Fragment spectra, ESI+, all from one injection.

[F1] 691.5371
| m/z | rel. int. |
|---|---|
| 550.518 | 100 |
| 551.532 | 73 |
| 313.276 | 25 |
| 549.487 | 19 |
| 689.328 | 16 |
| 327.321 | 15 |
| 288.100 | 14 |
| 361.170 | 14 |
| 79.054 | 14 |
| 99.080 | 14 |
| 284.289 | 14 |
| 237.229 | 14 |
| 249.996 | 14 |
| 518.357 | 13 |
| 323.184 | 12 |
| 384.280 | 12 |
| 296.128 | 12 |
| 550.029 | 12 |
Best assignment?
Losses from the precursor: C2H8NO4P to 550.518. Fragments with one fitting formula: 79.054 C6H7+. Formula candidates: C37H76N2O7P+, score 0.12. Elutes at 479 s.

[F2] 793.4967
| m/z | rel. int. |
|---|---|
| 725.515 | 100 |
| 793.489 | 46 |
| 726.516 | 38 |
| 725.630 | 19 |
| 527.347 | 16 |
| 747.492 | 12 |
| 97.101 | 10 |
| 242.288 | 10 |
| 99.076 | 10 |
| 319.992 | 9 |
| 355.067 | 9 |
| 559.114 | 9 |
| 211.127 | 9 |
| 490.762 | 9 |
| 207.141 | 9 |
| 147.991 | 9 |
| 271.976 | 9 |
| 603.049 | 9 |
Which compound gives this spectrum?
Losses from the precursor: CH2O2 to 747.492. Fragments with one fitting formula: 97.101 C7H13+. Elutes at 708 s.

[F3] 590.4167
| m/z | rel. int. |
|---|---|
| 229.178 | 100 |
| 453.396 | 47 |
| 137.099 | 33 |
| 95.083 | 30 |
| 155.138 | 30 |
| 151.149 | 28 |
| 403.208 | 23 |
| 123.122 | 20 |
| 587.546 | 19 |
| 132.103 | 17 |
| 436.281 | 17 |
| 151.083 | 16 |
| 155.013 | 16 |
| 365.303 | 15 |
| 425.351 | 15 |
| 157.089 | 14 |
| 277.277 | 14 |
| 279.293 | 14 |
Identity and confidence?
Ion formula probably C31H61NO7P+. Elutes at 551 s.

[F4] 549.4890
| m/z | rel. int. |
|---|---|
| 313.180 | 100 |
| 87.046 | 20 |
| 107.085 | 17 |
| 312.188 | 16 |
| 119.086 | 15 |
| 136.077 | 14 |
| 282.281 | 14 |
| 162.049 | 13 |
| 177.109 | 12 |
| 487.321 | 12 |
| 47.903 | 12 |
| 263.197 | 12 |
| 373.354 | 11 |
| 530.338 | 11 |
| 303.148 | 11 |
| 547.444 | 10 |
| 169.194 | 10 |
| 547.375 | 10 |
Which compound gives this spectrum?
Fragments with one fitting formula: 169.194 C12H25+, 119.086 C9H11+, 107.085 C8H11+. Elutes at 663 s.

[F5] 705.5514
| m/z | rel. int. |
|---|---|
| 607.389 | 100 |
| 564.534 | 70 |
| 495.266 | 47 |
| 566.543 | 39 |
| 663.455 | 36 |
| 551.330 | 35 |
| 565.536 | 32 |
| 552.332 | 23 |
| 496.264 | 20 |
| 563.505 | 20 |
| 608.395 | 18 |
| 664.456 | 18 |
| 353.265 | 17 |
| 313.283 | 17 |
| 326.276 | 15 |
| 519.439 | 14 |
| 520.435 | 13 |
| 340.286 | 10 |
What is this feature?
Losses from the precursor: C2H8NO4P to 564.534. Elutes at 590 s.

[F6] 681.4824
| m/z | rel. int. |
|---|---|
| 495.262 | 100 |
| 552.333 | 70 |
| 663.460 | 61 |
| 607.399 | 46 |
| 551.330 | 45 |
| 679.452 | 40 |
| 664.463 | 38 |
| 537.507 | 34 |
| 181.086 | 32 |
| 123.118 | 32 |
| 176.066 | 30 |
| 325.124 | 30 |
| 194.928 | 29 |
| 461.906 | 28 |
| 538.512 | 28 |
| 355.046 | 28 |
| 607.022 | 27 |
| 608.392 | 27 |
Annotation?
Ion formula probably C42H67NO4P+. What was isolated is the M+1 isotope of that ion. Elutes at 522 s.

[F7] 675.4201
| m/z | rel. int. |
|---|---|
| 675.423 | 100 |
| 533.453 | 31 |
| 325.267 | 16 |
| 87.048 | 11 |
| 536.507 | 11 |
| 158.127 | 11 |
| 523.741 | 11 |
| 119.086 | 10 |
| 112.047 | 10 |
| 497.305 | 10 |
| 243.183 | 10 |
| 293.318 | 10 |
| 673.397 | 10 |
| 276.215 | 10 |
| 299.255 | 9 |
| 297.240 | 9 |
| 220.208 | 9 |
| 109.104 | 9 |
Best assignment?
Fragments with one fitting formula: 158.127 C7H16N3O+, 119.086 C9H11+. Elutes at 636 s.

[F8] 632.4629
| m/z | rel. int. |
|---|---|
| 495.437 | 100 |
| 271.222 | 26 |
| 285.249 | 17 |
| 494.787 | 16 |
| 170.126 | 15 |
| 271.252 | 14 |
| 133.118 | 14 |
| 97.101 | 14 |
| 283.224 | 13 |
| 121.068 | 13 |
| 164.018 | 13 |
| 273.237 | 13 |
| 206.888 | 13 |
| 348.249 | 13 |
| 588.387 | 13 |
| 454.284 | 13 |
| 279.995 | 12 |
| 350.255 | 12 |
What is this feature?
Fragments with one fitting formula: 97.101 C7H13+. Elutes at 796 s.

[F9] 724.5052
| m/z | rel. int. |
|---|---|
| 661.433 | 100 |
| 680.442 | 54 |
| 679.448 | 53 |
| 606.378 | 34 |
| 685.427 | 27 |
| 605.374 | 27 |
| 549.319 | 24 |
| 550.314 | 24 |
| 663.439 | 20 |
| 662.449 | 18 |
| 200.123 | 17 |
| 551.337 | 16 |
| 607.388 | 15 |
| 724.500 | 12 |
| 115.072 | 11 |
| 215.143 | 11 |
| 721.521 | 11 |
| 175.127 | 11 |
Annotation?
Losses from the precursor: C2H7N to 679.448. Elutes at 655 s.

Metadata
Study organism: Homo sapiens
MS platform: maXis
Preparation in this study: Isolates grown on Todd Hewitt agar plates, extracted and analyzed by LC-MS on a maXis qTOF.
Run details: medium: Todd Hewitt agar; material: clinical isolate from cystic fibrosis patient
Study: CF Strains Todd Hewitt Agar
MassIVE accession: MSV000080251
